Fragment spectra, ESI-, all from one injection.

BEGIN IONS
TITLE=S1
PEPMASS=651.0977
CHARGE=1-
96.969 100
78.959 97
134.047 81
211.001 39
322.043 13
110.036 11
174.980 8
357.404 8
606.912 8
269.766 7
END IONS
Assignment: C19H25N8O14P2-; most likely C19H26N8O14P2 as [M-H]-. No structure assigned. Estimated probability 0.96. It comes off at 5.0 min. Energy setting: 35.
Fragment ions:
- 211.001 C5H8O7P-
- 134.047 C5H4N5-
- 110.036 C4H4N3O-
- 96.969 H2O4P-
- 78.959 O3P-
Candidates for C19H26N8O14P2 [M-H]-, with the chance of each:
- 0.17 Nc1ccn(C2OC(COP(=O)(O)OC3C(CO)OC(n4cnc5c(N)ncnc54)C3O)C(OP(=O)(O)O)C2O)c(=O)n1
- 0.06 Nc1ccn(C2OC(COP(=O)(O)OC3C(COP(=O)(O)O)OC(n4cnc5c(N)ncnc54)C3O)C(O)C2O)c(=O)n1
- 0.05 Nc1ccn(C2OC(CO)C(OP(=O)(O)OCC3OC(n4cnc5c(N)ncnc54)C(O)C3OP(=O)(O)O)C2O)c(=O)n1 (in silico)
- 0.04 Nc1ccn(C2OC(COP(=O)(O)OC3C(CO)OC(n4cnc5c(N)ncnc54)C3OP(=O)(O)O)C(O)C2O)c(=O)n1
- 0.68 something else

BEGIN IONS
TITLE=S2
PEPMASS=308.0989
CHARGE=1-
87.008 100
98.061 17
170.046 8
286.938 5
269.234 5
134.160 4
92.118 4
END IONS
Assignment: Tentatively N-acetylneuraminate, CC(=O)NC1C(O)CC(O)(C(=O)O)OC1C(O)C(O)CO (C11H19NO9, [M-H]-). Class: Organooxygen compounds. Estimated probability 0.52. It comes off at 5.0 min. Energy setting: 35.
Fragment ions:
- 170.046 C7H8NO4-
- 98.061 C5H8NO-
- 87.008 C3H3O3-
Candidates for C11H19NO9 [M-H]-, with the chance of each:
- 0.52 N-acetylneuraminate, CC(=O)NC1C(O)CC(O)(C(=O)O)OC1C(O)C(O)CO
- 0.08 Aceneuramic acid, CC(=O)NC(C(O)CC(=O)C(=O)O)C(O)C(O)C(O)CO
- 0.40 something else

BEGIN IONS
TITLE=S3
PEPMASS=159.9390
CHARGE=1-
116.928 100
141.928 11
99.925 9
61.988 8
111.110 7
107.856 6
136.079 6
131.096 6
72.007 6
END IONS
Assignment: Likely inorganic or metal-containing ion. Estimated probability 0.80. It comes off at 5.0 min. Energy setting: 35.

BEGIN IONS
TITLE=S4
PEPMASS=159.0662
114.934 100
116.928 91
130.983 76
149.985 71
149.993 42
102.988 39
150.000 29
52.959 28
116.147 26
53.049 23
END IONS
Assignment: Tentative composition C7H11O4-. A better scan would help confirm this. Some main peaks are unassigned, so the spectrum may be mixed. The spectrum may be mixed. It comes off at 5.0 min. Energy setting: 35.

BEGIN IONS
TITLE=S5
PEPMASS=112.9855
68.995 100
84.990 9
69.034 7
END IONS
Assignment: [M-H]- of C2HF3O2, probably Trifluoroacetic acid, O=C(O)C(F)(F)F. Class: Carboxylic acids and derivatives. Estimated probability 0.81. It comes off at 5.0 min. Energy setting: 35.
Fragment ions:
- 84.990 CF3O- (CO lost)
- 68.995 CF3- (CO2 lost)
Candidates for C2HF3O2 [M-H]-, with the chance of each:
- 0.81 Trifluoroacetic acid, O=C(O)C(F)(F)F
- 0.19 something else

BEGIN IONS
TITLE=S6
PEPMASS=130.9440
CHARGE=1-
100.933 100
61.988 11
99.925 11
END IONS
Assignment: Likely inorganic or metal-containing ion. Estimated probability 0.80. It comes off at 5.0 min. Energy setting: 35.

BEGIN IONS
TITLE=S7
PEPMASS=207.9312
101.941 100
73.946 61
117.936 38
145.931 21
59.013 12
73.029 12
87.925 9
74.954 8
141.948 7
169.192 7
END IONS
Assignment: Likely inorganic or metal-containing ion. Estimated probability 0.80. It comes off at 5.0 min. Energy setting: 35.

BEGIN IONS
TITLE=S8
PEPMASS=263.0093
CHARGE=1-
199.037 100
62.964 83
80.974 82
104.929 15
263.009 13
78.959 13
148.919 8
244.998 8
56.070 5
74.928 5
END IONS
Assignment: Tentative composition C5H13O8P2-. Estimated probability 0.89. It comes off at 5.0 min. Energy setting: 35.
Fragment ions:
- 263.009 precursor
- 244.998 C5H11O7P2- (H2O lost)
- 80.974 H2O3P-
- 78.959 O3P-

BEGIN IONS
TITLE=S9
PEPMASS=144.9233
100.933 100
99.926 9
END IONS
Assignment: Likely inorganic or metal-containing ion. Estimated probability 0.80. It comes off at 5.0 min. Energy setting: 35.

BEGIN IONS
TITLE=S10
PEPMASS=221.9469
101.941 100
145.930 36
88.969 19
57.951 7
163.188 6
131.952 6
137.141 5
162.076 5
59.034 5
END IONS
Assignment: Likely inorganic or metal-containing ion. Estimated probability 0.80. It comes off at 5.0 min. Energy setting: 35.

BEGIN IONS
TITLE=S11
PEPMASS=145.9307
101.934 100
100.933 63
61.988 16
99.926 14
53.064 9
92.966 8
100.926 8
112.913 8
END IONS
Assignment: Likely inorganic or metal-containing ion. Estimated probability 0.80. It comes off at 5.0 min. Energy setting: 35.

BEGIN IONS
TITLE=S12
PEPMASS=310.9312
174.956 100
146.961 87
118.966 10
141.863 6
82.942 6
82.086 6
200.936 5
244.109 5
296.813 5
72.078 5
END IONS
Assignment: Likely inorganic or metal-containing ion. Estimated probability 0.80. It comes off at 5.0 min. Energy setting: 35.

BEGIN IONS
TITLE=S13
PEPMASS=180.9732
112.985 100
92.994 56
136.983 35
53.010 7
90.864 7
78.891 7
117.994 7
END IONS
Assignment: Tentatively Trifluoroacetic acid, O=C(O)C(F)(F)F (C2HF3O2, [M-H+HCOONa]-). Another ion of the same compound would help confirm this. Estimated probability 0.68. The spectrum may be mixed. It comes off at 5.0 min. Energy setting: 35.
Fragment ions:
- 136.983 C2HF3NaO2- (CO2 lost)
- 112.985 C2F3O2- (CHNaO2 lost)

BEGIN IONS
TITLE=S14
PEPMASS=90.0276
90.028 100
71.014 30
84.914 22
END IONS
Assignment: Tentatively Lactic acid, CC(O)C(=O)O (C3H6O3, [M-H]-). The selected precursor is its M+1 isotope peak. Estimated probability 0.54. It comes off at 5.0 min. Energy setting: 35.

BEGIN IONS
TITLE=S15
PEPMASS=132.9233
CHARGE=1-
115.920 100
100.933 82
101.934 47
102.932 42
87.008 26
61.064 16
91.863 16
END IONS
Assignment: Likely inorganic or metal-containing ion. Estimated probability 0.80. It comes off at 5.0 min. Energy setting: 35.

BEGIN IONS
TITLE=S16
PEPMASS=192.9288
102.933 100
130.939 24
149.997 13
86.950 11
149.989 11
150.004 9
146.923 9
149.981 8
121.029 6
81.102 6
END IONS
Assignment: Likely inorganic or metal-containing ion. Estimated probability 0.80. The spectrum may be mixed. It comes off at 5.0 min. Energy setting: 35.

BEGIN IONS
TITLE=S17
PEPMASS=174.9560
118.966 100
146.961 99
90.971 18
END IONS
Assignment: Likely calcium adduct ion: CaC3H3O6-. Estimated probability 0.89. It comes off at 5.0 min. Energy setting: 35.

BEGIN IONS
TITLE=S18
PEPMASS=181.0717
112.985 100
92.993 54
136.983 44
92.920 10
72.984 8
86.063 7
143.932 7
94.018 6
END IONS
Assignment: Tentative composition C6H13O6-. Some main peaks are unassigned, so the spectrum may be mixed. It comes off at 5.0 min. Energy setting: 35.

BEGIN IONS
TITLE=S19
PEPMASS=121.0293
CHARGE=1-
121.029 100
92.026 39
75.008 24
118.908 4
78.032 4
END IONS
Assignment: Tentative composition C7H5O2-. Estimated probability 0.54. It comes off at 5.0 min. Energy setting: 35.
Fragment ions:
- 121.029 precursor
- 92.026 C6H4O-•
Candidates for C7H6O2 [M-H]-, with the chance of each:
- 0.36 4-hydroxybenzaldehyde, O=Cc1ccc(O)cc1
- 0.64 something else

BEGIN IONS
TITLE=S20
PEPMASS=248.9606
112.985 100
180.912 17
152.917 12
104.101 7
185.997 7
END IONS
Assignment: Likely inorganic or metal-containing ion. A better scan would help confirm this. Estimated probability 0.78. It comes off at 5.0 min. Energy setting: 35.

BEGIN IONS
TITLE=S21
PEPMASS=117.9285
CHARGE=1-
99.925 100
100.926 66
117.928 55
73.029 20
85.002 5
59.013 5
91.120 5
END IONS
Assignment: Likely inorganic or metal-containing ion. Estimated probability 0.80. It comes off at 5.0 min. Energy setting: 35.

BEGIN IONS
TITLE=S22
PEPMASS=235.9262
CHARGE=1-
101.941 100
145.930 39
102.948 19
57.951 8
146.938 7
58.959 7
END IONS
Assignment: Likely inorganic or metal-containing ion. Estimated probability 0.80. It comes off at 5.1 min. Energy setting: 35.

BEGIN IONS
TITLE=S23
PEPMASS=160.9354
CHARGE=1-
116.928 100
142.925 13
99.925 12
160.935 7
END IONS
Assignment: Likely inorganic or metal-containing ion. Estimated probability 0.80. It comes off at 5.1 min. Energy setting: 35.

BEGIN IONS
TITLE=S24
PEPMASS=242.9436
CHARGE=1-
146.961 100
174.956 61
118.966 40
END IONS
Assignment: Likely inorganic or metal-containing ion. A better scan would help confirm this. Estimated probability 0.78. It comes off at 5.1 min. Energy setting: 35.

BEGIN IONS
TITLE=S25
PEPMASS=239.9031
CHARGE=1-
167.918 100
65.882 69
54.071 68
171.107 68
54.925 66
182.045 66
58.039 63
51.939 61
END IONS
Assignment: Likely inorganic or metal-containing ion. A better scan would help confirm this. Estimated probability 0.78. It comes off at 5.1 min. Energy setting: 35.

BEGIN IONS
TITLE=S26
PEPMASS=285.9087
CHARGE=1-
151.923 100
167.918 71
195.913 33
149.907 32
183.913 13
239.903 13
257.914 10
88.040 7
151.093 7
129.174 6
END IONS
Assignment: Likely inorganic or metal-containing ion. Estimated probability 0.80. It comes off at 5.1 min. Energy setting: 35.

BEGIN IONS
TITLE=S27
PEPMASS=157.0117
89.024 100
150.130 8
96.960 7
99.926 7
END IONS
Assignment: Tentative composition C4H6NaO5-. Another ion of the same compound would help confirm this. Estimated probability 0.89. It comes off at 5.1 min. Energy setting: 35.
Fragment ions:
- 89.024 C3H5O3- (CHNaO2 lost)

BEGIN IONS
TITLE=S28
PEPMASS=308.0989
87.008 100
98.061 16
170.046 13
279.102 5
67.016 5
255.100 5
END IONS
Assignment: Tentatively N-acetylneuraminate, CC(=O)NC1C(O)CC(O)(C(=O)O)OC1C(O)C(O)CO (C11H19NO9, [M-H]-). Class: Organooxygen compounds. Estimated probability 0.52. It comes off at 5.1 min. Energy setting: 35.
Fragment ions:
- 170.046 C7H8NO4-
- 98.061 C5H8NO-
- 87.008 C3H3O3-
Candidates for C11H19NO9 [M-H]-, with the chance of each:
- 0.52 N-acetylneuraminate, CC(=O)NC1C(O)CC(O)(C(=O)O)OC1C(O)C(O)CO
- 0.08 Aceneuramic acid, CC(=O)NC(C(O)CC(=O)C(=O)O)C(O)C(O)C(O)CO
- 0.40 something else

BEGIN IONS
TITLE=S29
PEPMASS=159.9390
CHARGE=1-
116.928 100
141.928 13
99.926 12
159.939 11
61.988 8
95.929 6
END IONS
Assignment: Likely inorganic or metal-containing ion. Estimated probability 0.80. It comes off at 5.1 min. Energy setting: 35.

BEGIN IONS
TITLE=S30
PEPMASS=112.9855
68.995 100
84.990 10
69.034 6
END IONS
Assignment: [M-H]- of C2HF3O2, probably Trifluoroacetic acid, O=C(O)C(F)(F)F. Class: Carboxylic acids and derivatives. Estimated probability 0.81. It comes off at 5.1 min. Energy setting: 35.
Fragment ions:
- 84.990 CF3O- (CO lost)
- 68.995 CF3- (CO2 lost)
Candidates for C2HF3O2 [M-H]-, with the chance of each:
- 0.81 Trifluoroacetic acid, O=C(O)C(F)(F)F
- 0.19 something else

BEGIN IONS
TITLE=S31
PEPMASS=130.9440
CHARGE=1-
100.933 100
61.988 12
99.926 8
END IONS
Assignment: Likely inorganic or metal-containing ion. Estimated probability 0.80. It comes off at 5.1 min. Energy setting: 35.

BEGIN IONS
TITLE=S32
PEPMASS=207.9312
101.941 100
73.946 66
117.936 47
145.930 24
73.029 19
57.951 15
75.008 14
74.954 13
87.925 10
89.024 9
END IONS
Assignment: Likely inorganic or metal-containing ion. Estimated probability 0.80. It comes off at 5.1 min. Energy setting: 35.

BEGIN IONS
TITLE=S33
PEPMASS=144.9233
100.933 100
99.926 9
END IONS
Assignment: Likely inorganic or metal-containing ion. Estimated probability 0.80. It comes off at 5.1 min. Energy setting: 35.

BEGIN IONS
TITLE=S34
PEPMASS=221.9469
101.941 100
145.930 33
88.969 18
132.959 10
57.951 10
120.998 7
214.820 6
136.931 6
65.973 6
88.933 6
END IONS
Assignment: Likely inorganic or metal-containing ion. Estimated probability 0.80. It comes off at 5.1 min. Energy setting: 35.

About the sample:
Source: Homo sapiens
MS platform: Thermo Fusion Tribrid Orbitrap
Preparation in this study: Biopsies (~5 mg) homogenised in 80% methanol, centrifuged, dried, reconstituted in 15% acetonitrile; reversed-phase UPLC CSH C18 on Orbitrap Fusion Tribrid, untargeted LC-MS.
Treatment: none (non-IBD control)
Material: colon biopsy
Clinical group: non-IBD control
Sample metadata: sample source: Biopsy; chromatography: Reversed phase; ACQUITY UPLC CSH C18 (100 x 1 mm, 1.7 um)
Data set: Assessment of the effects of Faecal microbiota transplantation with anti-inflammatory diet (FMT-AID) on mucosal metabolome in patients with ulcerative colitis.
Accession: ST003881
